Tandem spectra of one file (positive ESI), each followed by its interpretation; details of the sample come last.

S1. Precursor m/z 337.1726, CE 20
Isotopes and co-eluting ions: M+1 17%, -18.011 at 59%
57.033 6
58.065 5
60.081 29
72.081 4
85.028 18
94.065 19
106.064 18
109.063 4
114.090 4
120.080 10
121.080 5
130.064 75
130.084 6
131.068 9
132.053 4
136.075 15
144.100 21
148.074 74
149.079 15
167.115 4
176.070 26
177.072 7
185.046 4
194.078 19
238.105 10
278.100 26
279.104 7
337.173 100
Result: Mass differences fit C3H9N to 278.100. Best ion formula, uncertain: C17H25N2O5+. Observed at 419 s.

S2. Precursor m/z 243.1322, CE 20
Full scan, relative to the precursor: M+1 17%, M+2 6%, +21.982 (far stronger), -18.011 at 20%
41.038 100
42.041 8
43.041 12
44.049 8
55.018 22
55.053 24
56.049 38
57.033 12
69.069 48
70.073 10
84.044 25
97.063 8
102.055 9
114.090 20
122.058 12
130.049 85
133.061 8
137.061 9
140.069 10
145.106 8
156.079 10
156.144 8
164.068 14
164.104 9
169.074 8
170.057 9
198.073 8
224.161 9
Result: Mass differences fit C5H7NO3 to 114.090. Best ion formula, uncertain: C11H19N2O4+. Likely class: Carboxylic acids and derivatives. Observed at 419 s.

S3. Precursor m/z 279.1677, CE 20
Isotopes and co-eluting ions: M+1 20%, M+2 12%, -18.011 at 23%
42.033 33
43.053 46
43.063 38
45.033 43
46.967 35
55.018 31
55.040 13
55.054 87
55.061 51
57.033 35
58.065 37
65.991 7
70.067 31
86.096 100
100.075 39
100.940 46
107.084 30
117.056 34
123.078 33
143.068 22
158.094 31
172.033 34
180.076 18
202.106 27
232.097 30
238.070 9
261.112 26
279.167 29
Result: Best ion formula, uncertain: C15H23N2O3+. Observed at 419 s.
Possible structures for C15H22N2O3 [M+H]+ (probability): tolycaine, CCN(CC)CC(=O)Nc1c(C)cccc1C(=O)OC 46% | CCN(CC)CC(=O)Nc1c(C)cc(C)cc1C(=O)O (in silico) 3% | something else 51%

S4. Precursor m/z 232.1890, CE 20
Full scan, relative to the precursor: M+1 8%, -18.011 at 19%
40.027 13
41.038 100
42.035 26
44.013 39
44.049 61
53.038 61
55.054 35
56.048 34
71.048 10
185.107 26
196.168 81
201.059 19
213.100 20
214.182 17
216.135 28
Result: Mass differences fit 2 H2O to 196.168. Best ion formula, uncertain: C12H26NO3+. Observed at 419 s.

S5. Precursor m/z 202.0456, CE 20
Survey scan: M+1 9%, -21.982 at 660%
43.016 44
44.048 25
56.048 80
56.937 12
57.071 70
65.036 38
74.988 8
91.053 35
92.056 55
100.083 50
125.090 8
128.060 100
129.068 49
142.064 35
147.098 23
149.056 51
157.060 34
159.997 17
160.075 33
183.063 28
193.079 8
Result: Ion formula C9H9NNaO3+; adduct and structure open. This ion alone may not settle the call. Observed at 419 s.

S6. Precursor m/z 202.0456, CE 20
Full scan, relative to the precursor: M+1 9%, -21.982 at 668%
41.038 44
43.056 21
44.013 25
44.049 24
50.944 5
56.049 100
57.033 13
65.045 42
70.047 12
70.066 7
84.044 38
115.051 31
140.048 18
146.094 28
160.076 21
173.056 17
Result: [M+Na]+ of C9H9NO3; a weak lead is Hippuric acid, O=C(O)CNC(=O)c1ccccc1 or something close to it. This ion alone may not settle the call. Observed at 418 s.

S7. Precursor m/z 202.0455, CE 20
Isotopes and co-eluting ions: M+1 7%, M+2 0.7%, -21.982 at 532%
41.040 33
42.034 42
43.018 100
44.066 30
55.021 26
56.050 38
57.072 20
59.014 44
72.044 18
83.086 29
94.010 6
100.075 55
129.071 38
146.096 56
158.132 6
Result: Ion formula C9H9NNaO3+; adduct and structure open. This ion alone may not settle the call. Observed at 420 s.

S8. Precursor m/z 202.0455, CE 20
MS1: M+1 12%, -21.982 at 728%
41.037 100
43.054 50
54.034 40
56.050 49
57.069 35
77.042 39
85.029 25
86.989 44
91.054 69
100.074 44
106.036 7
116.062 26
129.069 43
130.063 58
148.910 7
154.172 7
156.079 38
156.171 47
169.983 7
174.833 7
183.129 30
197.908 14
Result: Ion formula C9H9NNaO3+; adduct and structure open. This ion alone may not settle the call. Some main peaks are unassigned, so the spectrum may be mixed. Observed at 418 s.

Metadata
Sample origin: Homo sapiens
Acquired on: Bruker TIMS tof MS
Preparation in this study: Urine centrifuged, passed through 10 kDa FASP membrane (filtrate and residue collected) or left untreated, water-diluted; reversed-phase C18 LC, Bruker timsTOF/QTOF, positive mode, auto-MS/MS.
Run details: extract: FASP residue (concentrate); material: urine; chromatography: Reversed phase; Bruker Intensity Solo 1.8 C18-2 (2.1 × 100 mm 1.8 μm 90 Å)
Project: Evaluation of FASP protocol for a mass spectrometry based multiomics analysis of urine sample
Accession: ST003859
